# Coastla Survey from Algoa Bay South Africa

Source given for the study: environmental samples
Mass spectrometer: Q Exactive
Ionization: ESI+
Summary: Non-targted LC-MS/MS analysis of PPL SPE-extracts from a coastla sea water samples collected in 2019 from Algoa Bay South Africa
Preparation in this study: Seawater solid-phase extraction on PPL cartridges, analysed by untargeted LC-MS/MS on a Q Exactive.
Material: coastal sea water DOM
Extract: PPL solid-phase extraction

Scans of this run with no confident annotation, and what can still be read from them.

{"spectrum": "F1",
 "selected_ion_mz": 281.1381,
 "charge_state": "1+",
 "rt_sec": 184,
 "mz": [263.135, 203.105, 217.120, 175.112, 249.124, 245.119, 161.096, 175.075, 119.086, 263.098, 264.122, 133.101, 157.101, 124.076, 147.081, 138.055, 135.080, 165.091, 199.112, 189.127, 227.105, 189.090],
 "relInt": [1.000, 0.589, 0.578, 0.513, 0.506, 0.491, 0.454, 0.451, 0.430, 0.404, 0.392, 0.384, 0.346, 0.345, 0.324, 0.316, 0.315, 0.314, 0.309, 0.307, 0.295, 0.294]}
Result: Likely formula C15H20O5 ([M+H]+, ion C15H21O5+).
Annotated peaks: 119.086 C9H11+; 147.081 C10H11O+; 165.091 C10H13O2+; 175.075 C11H11O2+; 189.127 C13H17O+ loss of C2H4O4; 199.112 C14H15O+ loss of CH6O4

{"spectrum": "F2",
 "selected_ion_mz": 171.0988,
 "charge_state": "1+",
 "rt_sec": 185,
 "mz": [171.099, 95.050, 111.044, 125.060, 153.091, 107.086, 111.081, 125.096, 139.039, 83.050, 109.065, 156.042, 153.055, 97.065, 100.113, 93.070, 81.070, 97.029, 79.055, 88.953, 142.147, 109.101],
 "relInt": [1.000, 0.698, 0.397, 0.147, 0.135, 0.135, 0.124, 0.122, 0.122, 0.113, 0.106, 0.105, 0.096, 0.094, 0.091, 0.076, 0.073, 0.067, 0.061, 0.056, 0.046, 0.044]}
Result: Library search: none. No confident formula. By mass alone: 125.060 C7H9O2+, 111.044 C6H7O2+, 97.065 C6H9O+, 97.029 C5H5O2+, 95.050 C6H7O+.

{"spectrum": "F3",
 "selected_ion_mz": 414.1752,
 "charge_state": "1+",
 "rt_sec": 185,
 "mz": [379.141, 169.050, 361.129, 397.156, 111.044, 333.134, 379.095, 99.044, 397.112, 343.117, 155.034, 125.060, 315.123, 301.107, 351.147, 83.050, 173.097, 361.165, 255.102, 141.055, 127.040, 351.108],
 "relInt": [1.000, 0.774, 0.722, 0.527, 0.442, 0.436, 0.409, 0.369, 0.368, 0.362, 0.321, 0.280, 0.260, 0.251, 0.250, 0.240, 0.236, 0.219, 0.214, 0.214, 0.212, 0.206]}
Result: Ion formula probably C19H28NO9+.
Annotated peaks: 83.050 C5H7O+; 99.044 C5H7O2+; 111.044 C6H7O2+; 125.060 C7H9O2+; 127.040 C6H7O3+; 141.055 C7H9O3+; 155.034 C7H7O4+; 169.050 C8H9O4+; 255.102 C16H15O3+; 301.107 C17H17O5+; 315.123 C18H19O5+ loss of CH9NO4; 333.134 C18H21O6+ loss of CH7NO3; 343.117 C19H19O6+ loss of H9NO3; 351.108 C17H19O8+ loss of C2H9NO; 361.129 C19H21O7+ loss of 2 H2O + NH3

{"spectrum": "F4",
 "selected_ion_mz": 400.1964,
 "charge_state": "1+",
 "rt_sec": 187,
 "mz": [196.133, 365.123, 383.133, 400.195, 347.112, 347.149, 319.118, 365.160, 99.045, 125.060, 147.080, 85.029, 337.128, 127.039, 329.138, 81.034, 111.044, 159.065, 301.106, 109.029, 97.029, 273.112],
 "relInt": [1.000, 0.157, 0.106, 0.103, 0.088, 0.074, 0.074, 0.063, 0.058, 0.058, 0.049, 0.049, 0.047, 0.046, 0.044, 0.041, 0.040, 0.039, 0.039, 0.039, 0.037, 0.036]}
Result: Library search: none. Candidate ion formulas, none certain: C19H30NO8+, score 0.49. By mass alone: 125.060 C7H9O2+.

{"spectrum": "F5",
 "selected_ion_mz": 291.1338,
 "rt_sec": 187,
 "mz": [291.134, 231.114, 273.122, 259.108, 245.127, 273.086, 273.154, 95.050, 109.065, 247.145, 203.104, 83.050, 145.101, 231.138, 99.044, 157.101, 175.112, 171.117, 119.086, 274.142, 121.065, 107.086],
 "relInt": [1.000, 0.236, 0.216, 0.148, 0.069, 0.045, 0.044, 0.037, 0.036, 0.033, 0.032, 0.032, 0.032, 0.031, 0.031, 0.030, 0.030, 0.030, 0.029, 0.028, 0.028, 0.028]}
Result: The ion is C15H19N2O4+.
Annotated peaks: 83.050 C5H7O+; 95.050 C6H7O+; 99.044 C5H7O2+; 107.086 C8H11+; 109.065 C7H9O+; 119.086 C9H11+; 121.065 C8H9O+; 171.117 C13H15+; 247.145 C14H19N2O2+ loss of CO2; 259.108 C14H15N2O3+ loss of CH4O; 273.122 C15H17N2O3+ loss of H2O; 291.134 C15H19N2O4+ precursor

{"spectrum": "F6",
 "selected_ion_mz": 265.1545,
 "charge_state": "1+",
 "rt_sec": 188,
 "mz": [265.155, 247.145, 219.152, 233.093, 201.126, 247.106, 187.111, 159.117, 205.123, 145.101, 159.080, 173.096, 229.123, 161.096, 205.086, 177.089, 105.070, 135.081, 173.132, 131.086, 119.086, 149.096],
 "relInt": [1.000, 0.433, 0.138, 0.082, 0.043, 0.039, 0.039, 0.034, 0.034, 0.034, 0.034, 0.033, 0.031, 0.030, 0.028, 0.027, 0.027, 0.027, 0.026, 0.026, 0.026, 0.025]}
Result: The ion is C14H21N2O3+. This scan alone may not settle the call.

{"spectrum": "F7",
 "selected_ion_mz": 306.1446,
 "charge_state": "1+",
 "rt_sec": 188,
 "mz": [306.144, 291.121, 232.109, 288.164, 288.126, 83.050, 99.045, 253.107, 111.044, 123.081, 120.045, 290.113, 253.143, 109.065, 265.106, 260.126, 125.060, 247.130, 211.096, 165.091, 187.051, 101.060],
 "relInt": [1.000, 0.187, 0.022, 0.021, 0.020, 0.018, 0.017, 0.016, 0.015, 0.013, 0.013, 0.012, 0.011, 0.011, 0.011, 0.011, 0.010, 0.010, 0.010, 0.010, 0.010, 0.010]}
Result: Ion formula probably C15H20N3O4+. This scan alone may not settle the call.
Annotated peaks: 83.050 C5H7O+; 99.045 C5H7O2+; 101.060 C5H9O2+; 109.065 C7H9O+; 111.044 C6H7O2+; 120.045 C7H6NO+; 125.060 C7H9O2+; 165.091 C10H13O2+; 187.051 C10H7N2O2+; 211.096 C11H15O4+ loss of C4H5N3; 232.109 C14H16O3+•; 290.113 C14H16N3O4+ loss of CH4; 291.121 C14H17N3O4+•; 306.144 C15H20N3O4+ precursor

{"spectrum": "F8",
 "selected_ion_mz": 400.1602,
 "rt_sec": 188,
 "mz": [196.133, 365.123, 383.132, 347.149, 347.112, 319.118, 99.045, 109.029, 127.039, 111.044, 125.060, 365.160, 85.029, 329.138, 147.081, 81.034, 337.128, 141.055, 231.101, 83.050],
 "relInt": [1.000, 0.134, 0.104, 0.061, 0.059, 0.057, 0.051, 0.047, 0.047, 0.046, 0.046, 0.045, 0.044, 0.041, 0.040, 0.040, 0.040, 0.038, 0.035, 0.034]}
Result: Ion formula probably C18H26NO9+. This scan alone may not settle the call.
Annotated peaks: 85.029 C4H5O2+; 99.045 C5H7O2+; 109.029 C6H5O2+; 111.044 C6H7O2+; 125.060 C7H9O2+; 127.039 C6H7O3+; 147.081 C10H11O+; 196.133 C11H18NO2+; 319.118 C17H19O6+ loss of CH7NO3; 347.112 C18H19O7+ loss of 2 H2O + NH3; 365.123 C18H21O8+ loss of H2O + NH3

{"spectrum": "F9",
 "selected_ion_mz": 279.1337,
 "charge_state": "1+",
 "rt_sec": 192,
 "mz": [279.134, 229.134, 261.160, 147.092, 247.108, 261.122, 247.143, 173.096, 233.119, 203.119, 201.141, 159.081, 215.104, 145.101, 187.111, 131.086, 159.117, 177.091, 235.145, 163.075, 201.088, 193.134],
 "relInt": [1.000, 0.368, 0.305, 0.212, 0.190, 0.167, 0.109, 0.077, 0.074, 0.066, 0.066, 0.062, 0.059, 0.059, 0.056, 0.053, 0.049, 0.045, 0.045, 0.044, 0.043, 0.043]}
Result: The ion is C14H19N2O4+. This scan alone may not settle the call.

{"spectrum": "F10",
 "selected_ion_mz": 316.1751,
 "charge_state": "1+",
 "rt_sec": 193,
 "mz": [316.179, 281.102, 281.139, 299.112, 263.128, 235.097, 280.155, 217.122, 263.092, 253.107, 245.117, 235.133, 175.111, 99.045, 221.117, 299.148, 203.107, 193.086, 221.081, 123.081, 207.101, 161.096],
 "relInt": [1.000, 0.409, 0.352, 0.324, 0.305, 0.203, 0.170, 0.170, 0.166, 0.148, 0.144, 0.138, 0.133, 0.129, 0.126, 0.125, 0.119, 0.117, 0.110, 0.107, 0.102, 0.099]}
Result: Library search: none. No confident formula. Neutral losses: NH3 to 299.148, H2O + NH3 to 281.139, 2 H2O to 280.155.

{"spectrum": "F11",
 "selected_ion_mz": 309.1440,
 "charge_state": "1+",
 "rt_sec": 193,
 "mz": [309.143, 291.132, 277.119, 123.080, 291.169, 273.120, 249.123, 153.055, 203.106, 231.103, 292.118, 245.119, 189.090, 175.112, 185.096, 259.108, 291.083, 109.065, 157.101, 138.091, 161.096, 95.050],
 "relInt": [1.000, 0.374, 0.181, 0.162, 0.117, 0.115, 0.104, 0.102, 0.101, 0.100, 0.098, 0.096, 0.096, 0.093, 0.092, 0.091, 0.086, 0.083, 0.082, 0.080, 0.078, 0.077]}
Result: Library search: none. No confident formula. Neutral losses: NH3 to 292.118, CH4O to 277.119, C2H4O2 to 249.123. By mass alone: 153.055 C8H9O3+, 138.091 C8H12NO+, 109.065 C7H9O+.

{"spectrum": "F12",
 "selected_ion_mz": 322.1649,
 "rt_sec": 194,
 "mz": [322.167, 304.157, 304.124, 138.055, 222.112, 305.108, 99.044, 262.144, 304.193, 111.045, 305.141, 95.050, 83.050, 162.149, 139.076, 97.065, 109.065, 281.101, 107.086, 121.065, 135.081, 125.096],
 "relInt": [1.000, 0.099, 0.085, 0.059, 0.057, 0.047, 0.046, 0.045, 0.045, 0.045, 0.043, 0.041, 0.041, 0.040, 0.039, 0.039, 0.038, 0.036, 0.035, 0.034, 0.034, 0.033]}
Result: Ion formula probably C17H24NO5+.
Annotated peaks: 83.050 C5H7O+; 95.050 C6H7O+; 97.065 C6H9O+; 99.044 C5H7O2+; 107.086 C8H11+; 109.065 C7H9O+; 111.045 C6H7O2+; 121.065 C8H9O+; 125.096 C8H13O+; 138.055 C7H8NO2+; 139.076 C8H11O2+; 222.112 C12H16NO3+; 262.144 C15H20NO3+ loss of C2H4O2; 322.167 C17H24NO5+ precursor

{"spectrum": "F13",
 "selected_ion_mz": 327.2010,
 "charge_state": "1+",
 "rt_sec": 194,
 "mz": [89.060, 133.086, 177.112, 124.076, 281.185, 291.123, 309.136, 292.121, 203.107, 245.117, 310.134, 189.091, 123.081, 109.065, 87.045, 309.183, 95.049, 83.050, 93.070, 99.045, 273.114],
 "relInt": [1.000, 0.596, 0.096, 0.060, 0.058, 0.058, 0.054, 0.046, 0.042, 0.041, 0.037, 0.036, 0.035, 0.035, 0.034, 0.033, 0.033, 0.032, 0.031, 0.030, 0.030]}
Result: Tentatively heptaethylene glycol, OCCOCCOCCOCCOCCOCCOCCO or a related isomer (C14H30O8, [M+H]+).
Annotated peaks: 89.060 C4H9O2+; 177.112 C8H17O4+
Candidates for C14H30O8 [M+H]+, with the chance of each: heptaethylene glycol, OCCOCCOCCOCCOCCOCCOCCO: 13%; other: 87%

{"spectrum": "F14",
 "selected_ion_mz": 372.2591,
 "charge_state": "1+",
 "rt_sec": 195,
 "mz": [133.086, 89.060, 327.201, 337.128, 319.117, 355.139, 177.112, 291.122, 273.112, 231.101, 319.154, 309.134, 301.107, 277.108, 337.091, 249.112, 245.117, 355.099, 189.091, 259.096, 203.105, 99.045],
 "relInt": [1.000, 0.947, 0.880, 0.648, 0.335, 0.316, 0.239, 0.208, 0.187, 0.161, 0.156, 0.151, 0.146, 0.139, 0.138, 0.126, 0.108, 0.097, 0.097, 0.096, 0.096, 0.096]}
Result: Likely formula C16H34O8 ([M+NH4]+, ion C16H38NO8+). This scan alone may not settle the call.
Annotated peaks: 89.060 C4H9O2+; 99.045 C5H7O2+; 177.112 C8H17O4+; 189.091 C12H13O2+; 327.201 C14H31O8+ loss of C2H7N
Candidates for C16H34O8 [M+NH4]+, with the chance of each: CCOCCOCCOCCOCCOCCOCCOCCO: 10%; other: 90%

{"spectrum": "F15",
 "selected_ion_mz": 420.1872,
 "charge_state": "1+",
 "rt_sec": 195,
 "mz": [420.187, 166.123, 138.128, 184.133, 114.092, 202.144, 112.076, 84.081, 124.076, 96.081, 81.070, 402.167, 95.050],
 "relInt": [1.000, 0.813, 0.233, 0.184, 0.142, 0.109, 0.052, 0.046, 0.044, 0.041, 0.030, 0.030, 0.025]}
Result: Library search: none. Candidate ion formulas, none certain: C18H30NO10+, score 0.34. By mass alone: 166.123 C10H16NO+, 138.128 C9H16N+, 124.076 C7H10NO+, 114.092 C6H12NO+, 112.076 C6H10NO+, 96.081 C6H10N+, 84.081 C5H10N+.

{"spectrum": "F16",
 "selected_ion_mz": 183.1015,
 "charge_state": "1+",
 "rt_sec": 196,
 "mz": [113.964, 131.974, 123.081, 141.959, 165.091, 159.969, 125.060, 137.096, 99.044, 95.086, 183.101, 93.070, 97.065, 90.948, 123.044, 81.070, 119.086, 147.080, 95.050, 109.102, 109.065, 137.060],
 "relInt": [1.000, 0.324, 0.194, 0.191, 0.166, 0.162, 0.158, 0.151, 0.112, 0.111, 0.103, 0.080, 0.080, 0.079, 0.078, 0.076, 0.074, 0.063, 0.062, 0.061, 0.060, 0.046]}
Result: Likely formula C10H14O3 ([M+H]+, ion C10H15O3+). Some main peaks are unassigned, so the spectrum may be mixed.

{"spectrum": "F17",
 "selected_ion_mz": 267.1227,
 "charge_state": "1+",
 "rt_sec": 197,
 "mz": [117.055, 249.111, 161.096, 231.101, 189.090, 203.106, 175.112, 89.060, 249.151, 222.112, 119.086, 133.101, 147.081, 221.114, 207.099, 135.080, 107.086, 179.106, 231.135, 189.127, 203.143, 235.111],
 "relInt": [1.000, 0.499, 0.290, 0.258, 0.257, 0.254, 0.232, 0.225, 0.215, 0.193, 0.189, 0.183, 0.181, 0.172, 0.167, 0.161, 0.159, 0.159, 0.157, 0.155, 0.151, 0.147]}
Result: Likely formula C14H18O5 ([M+H]+, ion C14H19O5+).
Annotated peaks: 89.060 C4H9O2+; 107.086 C8H11+; 117.055 C5H9O3+; 119.086 C9H11+; 147.081 C10H11O+; 179.106 C11H15O2+ loss of C3H4O3; 189.090 C12H13O2+ loss of C2H6O3; 189.127 C13H17O+ loss of CH2O4; 203.106 C13H15O2+ loss of CH2O2 + H2O; 231.101 C14H15O3+ loss of 2 H2O; 249.111 C14H17O4+ loss of H2O

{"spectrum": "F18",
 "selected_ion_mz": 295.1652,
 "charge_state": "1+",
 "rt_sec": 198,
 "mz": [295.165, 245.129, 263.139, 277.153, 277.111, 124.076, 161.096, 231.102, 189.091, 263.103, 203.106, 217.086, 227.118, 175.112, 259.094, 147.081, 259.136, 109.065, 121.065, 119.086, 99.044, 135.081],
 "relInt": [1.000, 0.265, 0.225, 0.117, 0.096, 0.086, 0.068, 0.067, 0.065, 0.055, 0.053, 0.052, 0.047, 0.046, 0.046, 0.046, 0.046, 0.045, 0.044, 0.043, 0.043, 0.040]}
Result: Ion formula probably C15H23N2O4+. This scan alone may not settle the call.
Annotated peaks: 99.044 C5H7O2+; 109.065 C7H9O+; 119.086 C9H11+; 121.065 C8H9O+; 124.076 C7H10NO+; 147.081 C10H11O+; 189.091 C12H13O2+; 217.086 C13H13O3+ loss of C2H10N2O; 227.118 C14H15N2O+ loss of CH8O3; 231.102 C14H15O3+ loss of CH8N2O; 245.129 C14H17N2O2+ loss of CH6O2; 263.139 C14H19N2O3+ loss of CH4O; 295.165 C15H23N2O4+ precursor

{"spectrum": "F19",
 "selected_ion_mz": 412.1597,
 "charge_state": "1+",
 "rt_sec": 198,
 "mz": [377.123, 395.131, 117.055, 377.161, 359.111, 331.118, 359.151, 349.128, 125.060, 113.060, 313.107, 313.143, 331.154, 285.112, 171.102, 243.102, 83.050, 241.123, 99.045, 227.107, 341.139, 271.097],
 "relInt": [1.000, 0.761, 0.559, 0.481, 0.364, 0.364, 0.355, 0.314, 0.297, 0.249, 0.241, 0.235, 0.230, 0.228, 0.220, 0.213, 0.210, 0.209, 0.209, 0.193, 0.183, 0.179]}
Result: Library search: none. No confident formula. Neutral losses: H2O + NH3 to 377.123. By mass alone: 171.102 C9H15O3+, 125.060 C7H9O2+, 117.055 C5H9O3+, 113.060 C6H9O2+.

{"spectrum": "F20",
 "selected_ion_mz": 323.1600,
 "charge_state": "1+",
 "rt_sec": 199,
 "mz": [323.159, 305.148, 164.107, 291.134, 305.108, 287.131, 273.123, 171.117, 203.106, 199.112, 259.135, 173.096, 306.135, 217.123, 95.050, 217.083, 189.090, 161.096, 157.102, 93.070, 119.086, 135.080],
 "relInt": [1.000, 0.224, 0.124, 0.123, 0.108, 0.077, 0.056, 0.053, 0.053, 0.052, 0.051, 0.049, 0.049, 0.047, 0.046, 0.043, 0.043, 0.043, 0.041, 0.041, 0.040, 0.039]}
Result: Ion formula probably C16H23N2O5+.
Annotated peaks: 93.070 C7H9+; 95.050 C6H7O+; 119.086 C9H11+; 164.107 C10H14NO+; 171.117 C13H15+; 189.090 C12H13O2+; 199.112 C14H15O+; 203.106 C13H15O2+; 217.083 C8H13N2O5+; 217.123 C14H17O2+; 273.123 C15H17N2O3+ loss of CH6O2; 291.134 C15H19N2O4+ loss of CH4O; 323.159 C16H23N2O5+ precursor

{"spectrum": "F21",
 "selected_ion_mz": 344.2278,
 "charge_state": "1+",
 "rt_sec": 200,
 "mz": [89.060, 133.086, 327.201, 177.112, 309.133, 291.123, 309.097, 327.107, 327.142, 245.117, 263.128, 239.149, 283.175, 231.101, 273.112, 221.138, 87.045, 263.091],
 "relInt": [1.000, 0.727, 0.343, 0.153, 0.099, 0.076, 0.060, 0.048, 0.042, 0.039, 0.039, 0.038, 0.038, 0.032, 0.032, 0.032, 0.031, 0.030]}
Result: [M+NH4]+ of C14H30O8; probably heptaethylene glycol, OCCOCCOCCOCCOCCOCCOCCO or a near isomer.
Annotated peaks: 89.060 C4H9O2+; 177.112 C8H17O4+; 327.201 C14H31O8+ loss of NH3
Candidates for C14H30O8 [M+NH4]+, with the chance of each: heptaethylene glycol, OCCOCCOCCOCCOCCOCCOCCO: 14%; other: 86%

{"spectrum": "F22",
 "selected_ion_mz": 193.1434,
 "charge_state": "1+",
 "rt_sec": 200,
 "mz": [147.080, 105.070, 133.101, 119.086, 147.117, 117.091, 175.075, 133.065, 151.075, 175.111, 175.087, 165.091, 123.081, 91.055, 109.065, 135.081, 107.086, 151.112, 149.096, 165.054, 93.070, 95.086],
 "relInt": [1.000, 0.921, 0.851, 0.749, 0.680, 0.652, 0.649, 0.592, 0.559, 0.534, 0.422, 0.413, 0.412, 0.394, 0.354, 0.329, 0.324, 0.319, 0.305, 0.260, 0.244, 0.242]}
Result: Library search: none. No confident formula. By mass alone: 117.091 C6H13O2+.
